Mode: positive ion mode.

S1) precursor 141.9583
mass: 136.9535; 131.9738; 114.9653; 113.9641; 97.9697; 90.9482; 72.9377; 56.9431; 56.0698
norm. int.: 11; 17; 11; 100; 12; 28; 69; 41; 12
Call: Reads as inorganic or metal-containing ion. Estimated probability 0.80. Retention 7.9 min. CE 30.

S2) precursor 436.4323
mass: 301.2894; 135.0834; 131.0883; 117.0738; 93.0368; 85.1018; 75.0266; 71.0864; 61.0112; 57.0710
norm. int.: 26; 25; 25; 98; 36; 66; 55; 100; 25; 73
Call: Low-mass fragments fit 85.1018 C6H13+. No confident formula. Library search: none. Retention 7.8 min. CE 30.

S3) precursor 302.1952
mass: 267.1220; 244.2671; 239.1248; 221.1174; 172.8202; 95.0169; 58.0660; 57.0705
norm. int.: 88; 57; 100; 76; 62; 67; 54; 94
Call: Best ion formula, uncertain: C15H28NO5+. Some main peaks are unassigned, so the spectrum may be mixed. Retention 7.8 min. CE 30.

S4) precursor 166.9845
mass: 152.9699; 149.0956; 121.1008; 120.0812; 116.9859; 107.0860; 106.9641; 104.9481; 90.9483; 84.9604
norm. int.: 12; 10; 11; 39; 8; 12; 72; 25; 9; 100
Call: Reads as inorganic or metal-containing ion. Estimated probability 0.80. Retention 7.8 min. CE 30.

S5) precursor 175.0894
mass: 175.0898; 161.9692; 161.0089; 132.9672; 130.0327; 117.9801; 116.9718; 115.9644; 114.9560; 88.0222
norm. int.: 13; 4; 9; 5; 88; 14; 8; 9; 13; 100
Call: Ion C7H15N2OS+, likely [M+H]+ of C7H14N2OS; structure open. Estimated probability 0.89. Retention 7.8 min. CE 30.
Ranked candidates for C7H14N2OS [M+H]+: N,N-dimethylmorpholine-4-carbothioamide, CN(C)C(=S)N1CCOCC1 (37%) | other (63%)
Peaks: 175.0898 C7H15N2OS+ precursor | 130.0327 C5H8NOS+ (C2H7N lost) | 88.0222 C3H6NS+ (C4H9NO lost)

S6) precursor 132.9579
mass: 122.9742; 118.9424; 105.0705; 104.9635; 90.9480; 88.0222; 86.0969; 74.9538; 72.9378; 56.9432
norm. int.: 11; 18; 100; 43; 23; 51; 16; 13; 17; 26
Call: Reads as inorganic or metal-containing ion. A better scan would help confirm this. Estimated probability 0.78. The spectrum may be mixed. Retention 7.8 min. CE 30.

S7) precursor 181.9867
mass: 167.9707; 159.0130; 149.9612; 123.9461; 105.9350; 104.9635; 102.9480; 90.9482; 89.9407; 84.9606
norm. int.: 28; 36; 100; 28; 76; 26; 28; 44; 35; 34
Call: Reads as inorganic or metal-containing ion. Estimated probability 0.80. Retention 7.7 min. CE 30.

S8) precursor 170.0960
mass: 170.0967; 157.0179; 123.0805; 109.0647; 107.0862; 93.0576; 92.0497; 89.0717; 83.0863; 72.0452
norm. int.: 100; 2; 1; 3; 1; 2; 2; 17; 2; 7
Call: Composition C12H12N+; not identified further. Retention 7.9 min. CE 30.

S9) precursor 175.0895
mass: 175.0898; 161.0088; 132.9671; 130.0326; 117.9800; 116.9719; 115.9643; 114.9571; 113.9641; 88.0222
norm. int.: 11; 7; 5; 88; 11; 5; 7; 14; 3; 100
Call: Ion C7H15N2OS+, likely [M+H]+ of C7H14N2OS; structure open. Estimated probability 0.89. Retention 7.7 min. CE 30.
Ranked candidates for C7H14N2OS [M+H]+: N,N-dimethylmorpholine-4-carbothioamide, CN(C)C(=S)N1CCOCC1 (37%) | other (63%)
Peaks: 175.0898 C7H15N2OS+ precursor | 130.0326 C5H8NOS+ (C2H7N lost) | 88.0222 C3H6NS+ (C4H9NO lost)

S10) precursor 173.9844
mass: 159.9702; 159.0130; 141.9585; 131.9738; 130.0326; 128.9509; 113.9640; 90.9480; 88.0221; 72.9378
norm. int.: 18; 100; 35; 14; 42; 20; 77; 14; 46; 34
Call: Reads as inorganic or metal-containing ion. Estimated probability 0.80. Retention 7.9 min. CE 30.

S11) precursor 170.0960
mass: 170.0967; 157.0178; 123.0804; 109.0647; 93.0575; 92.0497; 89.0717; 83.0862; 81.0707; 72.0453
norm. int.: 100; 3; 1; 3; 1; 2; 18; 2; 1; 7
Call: Composition C12H12N+; not identified further. Retention 7.7 min. CE 30.

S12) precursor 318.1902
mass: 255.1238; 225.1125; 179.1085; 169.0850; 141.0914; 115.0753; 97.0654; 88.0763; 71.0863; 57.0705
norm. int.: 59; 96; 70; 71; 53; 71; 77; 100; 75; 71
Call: Best ion formula, uncertain: C15H28NO6+. A better scan would help confirm this. Estimated probability 0.78. Retention 7.7 min. CE 30.
Peaks: 255.1238 C13H19O5+ (C2H9NO lost) | 225.1125 C12H17O4+ (C3H11NO2 lost) | 141.0914 C8H13O2+ | 115.0753 C6H11O2+ | 97.0654 C6H9O+ | 88.0763 C4H10NO+ | 71.0863 C5H11+ | 57.0705 C4H9+

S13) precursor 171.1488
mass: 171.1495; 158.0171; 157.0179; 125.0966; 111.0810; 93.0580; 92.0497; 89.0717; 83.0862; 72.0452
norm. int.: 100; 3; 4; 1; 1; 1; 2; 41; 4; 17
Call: Tentatively 3-Cyclohexyl-1,1-dimethylurea, CN(C)C(=O)NC1CCCCC1 (C9H18N2O, [M+H]+). Estimated probability 0.65. Retention 7.8 min. CE 30.
Ranked candidates for C9H18N2O [M+H]+: 3-Cyclohexyl-1,1-dimethylurea, CN(C)C(=O)NC1CCCCC1 (65%) | other (35%)
Peaks: 171.1495 C9H19N2O+ precursor | 92.0497 C6H6N+ (C3H13NO lost) | 89.0717 C3H9N2O+ (C6H10 lost) | 83.0862 C6H11+ (C3H8N2O lost) | 72.0452 C3H6NO+ (C6H13N lost)

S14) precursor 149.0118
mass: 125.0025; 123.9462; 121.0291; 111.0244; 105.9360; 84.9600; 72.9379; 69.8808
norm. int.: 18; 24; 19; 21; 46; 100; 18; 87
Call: Reads as inorganic or metal-containing ion. Estimated probability 0.65. Retention 7.8 min. CE 30.

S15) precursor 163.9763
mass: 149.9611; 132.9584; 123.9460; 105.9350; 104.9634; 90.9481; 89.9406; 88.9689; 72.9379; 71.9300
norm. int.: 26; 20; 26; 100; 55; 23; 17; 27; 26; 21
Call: Reads as inorganic or metal-containing ion. Estimated probability 0.80. Retention 7.7 min. CE 30.

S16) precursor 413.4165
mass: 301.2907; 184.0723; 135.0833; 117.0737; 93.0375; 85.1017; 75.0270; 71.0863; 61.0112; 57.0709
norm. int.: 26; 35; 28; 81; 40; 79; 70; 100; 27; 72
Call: Low-mass fragments fit 85.1017 C6H13+. No confident formula. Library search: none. Retention 7.8 min. CE 30.

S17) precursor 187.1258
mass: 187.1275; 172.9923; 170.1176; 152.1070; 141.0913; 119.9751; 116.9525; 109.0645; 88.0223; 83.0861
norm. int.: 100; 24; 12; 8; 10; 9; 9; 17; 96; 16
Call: Ion C9H19N2S+, likely [M+H]+ of C9H18N2S; structure open. Estimated probability 0.73. Retention 7.8 min. CE 30.
Ranked candidates for C9H18N2S [M+H]+: 3-cyclohexyl-1,1-dimethylthiourea, CN(C)C(=S)NC1CCCCC1 (45%) | other (55%)
Peaks: 187.1275 C9H19N2S+ precursor | 88.0223 C3H6NS+ (C6H13N lost) | 83.0861 C6H11+

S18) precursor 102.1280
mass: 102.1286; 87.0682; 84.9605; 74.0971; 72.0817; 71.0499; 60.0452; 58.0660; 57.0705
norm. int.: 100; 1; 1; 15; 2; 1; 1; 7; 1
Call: Losses from the precursor: C2H4 to 74.0971. Low-mass fragments fit 74.0971 C4H12N+, 57.0705 C4H9+. No confident formula. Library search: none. Retention 7.7 min. CE 30.

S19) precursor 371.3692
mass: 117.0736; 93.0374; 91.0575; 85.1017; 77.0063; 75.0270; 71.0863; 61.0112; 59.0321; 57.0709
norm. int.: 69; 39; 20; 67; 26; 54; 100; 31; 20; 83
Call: Low-mass fragments fit 85.1017 C6H13+. No confident formula. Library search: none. Retention 7.8 min. CE 30.

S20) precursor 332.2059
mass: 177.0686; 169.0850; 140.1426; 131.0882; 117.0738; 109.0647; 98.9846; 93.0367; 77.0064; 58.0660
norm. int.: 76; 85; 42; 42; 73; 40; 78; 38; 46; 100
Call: Best ion formula, uncertain: C16H30NO6+. This ion alone may not settle the call. Retention 7.7 min. CE 30.

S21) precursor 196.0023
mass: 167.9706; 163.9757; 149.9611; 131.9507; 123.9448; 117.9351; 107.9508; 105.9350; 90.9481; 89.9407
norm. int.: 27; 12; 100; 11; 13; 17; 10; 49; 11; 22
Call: Reads as inorganic or metal-containing ion. Estimated probability 0.80. Retention 7.8 min. CE 30.

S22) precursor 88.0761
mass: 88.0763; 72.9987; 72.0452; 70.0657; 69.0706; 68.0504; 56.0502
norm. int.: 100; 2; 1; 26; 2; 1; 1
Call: Composition C4H10NO+; not identified further. Estimated probability 0.92. Retention 7.8 min. CE 30.
Ranked candidates: Diethanolamine, OCCNCCO as [M+H-H2O]+ (28%) | 1,2-dimethylaziridin-2-ol, CN1CC1(C)O as [M+H]+ (5%) | 2-(1-Aziridinyl)ethanol, OCCN1CC1 as [M+H]+ (4%) | other (63%)
Peaks: 88.0763 C4H10NO+ precursor | 70.0657 C4H8N+ (H2O lost)

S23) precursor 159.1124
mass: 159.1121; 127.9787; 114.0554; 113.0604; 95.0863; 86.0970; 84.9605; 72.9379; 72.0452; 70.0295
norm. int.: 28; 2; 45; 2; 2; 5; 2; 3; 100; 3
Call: Tentatively N,N-dimethylmorpholine-4-carboxamide, CN(C)C(=O)N1CCOCC1 (C7H14N2O2, [M+H]+). Estimated probability 0.55. Retention 7.8 min. CE 30.
Ranked candidates for C7H14N2O2 [M+H]+: N,N-dimethylmorpholine-4-carboxamide, CN(C)C(=O)N1CCOCC1 (55%) | other (45%)
Peaks: 159.1121 C7H15N2O2+ precursor | 114.0554 C5H8NO2+ (C2H7N lost) | 86.0970 C5H12N+ (C2H3NO2 lost) | 72.0452 C3H6NO+ (C4H9NO lost)

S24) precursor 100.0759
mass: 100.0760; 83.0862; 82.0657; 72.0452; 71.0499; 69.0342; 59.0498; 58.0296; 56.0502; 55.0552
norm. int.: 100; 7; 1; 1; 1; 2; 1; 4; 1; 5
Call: Best ion formula, uncertain: C5H10NO+. Estimated probability 0.85. Retention 7.9 min. CE 30.
Peaks: 100.0760 C5H10NO+ precursor | 82.0657 C5H8N+ (H2O lost) | 72.0452 C3H6NO+ (C2H4 lost) | 71.0499 C4H7O+ (CH3N lost) | 69.0342 C4H5O+ (CH5N lost) | 59.0498 C3H7O+ (C2H3N lost) | 58.0296 C2H4NO+ (C3H6 lost) | 56.0502 C3H6N+ (C2H4O lost) | 55.0552 C4H7+ (CH3NO lost)

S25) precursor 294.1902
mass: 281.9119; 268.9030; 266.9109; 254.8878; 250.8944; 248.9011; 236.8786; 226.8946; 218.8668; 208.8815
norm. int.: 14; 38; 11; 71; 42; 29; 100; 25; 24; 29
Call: Reads as inorganic or metal-containing ion. Estimated probability 0.80. Retention 7.8 min. CE 30.

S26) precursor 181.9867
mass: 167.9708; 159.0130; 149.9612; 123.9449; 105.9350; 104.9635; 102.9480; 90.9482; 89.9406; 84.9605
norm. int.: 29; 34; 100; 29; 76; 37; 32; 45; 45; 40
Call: Reads as inorganic or metal-containing ion. Estimated probability 0.80. Retention 7.9 min. CE 30.

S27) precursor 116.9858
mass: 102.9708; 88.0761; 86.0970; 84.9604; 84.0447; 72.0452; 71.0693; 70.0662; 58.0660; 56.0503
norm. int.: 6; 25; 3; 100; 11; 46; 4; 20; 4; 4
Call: Losses from the precursor: CH4O to 84.9604. No confident formula. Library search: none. Retention 7.8 min. CE 30.

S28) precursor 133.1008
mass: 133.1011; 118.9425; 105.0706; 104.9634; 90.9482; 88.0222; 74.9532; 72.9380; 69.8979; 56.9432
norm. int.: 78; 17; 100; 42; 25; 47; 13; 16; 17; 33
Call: Composition C10H13+; not identified further. Some main peaks are unassigned, so the spectrum may be mixed. Retention 7.8 min. CE 30.

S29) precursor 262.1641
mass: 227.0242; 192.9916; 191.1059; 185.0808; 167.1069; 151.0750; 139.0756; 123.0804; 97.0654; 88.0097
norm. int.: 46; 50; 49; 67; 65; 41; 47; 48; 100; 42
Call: Best ion formula, uncertain: C12H24NO5+. Estimated probability 0.74. Retention 7.8 min. CE 30.
Ranked candidates for C12H20O5 [M+NH4]+: CC(=O)OC1C(O)CC(C)OC12CCCCO2 (12%) | other (88%)
Peaks: 185.0808 C9H13O4+ (C3H11NO lost) | 167.1069 C10H15O2+ (C2H9NO3 lost) | 151.0750 C9H11O2+ | 139.0756 C8H11O2+ | 123.0804 C8H11O+ | 97.0654 C6H9O+

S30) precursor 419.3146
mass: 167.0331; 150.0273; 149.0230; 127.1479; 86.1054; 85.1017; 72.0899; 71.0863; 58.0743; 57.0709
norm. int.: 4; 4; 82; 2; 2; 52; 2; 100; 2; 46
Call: Ion C26H43O4+, likely [M+H]+ of C26H42O4; structure open. The call may need more than this one scan. Estimated probability 0.71. Retention 7.8 min. CE 30.
Peaks: 149.0230 C8H5O3+ | 85.1017 C6H13+ | 71.0863 C5H11+ | 57.0709 C4H9+

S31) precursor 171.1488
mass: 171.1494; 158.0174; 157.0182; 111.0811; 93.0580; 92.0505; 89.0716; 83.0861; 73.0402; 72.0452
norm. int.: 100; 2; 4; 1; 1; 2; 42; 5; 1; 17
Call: Tentatively 3-Cyclohexyl-1,1-dimethylurea, CN(C)C(=O)NC1CCCCC1 (C9H18N2O, [M+H]+). Estimated probability 0.65. Retention 7.7 min. CE 30.
Ranked candidates for C9H18N2O [M+H]+: 3-Cyclohexyl-1,1-dimethylurea, CN(C)C(=O)NC1CCCCC1 (65%) | other (35%)
Peaks: 171.1494 C9H19N2O+ precursor | 89.0716 C3H9N2O+ (C6H10 lost) | 83.0861 C6H11+ (C3H8N2O lost) | 72.0452 C3H6NO+ (C6H13N lost)

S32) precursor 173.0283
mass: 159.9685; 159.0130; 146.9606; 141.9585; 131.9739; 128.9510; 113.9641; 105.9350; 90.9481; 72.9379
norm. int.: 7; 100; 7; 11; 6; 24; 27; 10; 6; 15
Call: Reads as inorganic or metal-containing ion. Estimated probability 0.80. Retention 7.8 min. CE 30.

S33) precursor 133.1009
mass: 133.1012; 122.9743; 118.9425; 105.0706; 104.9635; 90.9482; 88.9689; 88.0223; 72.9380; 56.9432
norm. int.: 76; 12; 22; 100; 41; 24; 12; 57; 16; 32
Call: Composition C10H13+; not identified further. Some main peaks are unassigned, so the spectrum may be mixed. Retention 7.7 min. CE 30.

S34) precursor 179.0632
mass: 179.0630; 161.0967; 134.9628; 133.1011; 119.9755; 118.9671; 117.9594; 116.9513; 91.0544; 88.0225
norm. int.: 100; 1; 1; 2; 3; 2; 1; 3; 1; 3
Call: Reads as inorganic or metal-containing ion. A better scan would help confirm this. Estimated probability 0.78. Retention 7.7 min. CE 30.

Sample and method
Organism: Homo sapiens
Mass spectrometer: Agilent 6545 QTOF
Preparation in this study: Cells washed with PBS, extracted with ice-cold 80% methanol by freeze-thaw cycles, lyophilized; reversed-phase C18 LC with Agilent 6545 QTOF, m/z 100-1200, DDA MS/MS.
Sample: material: breast cancer cells; genotype: control (empty vector); extract: 80% methanol; strain: MDA-MB-231; chromatography: Reversed phase; Agilent InfityLab Poroshell 120 SB-C18 (100 x 2.1mm, 2.7um)
Study: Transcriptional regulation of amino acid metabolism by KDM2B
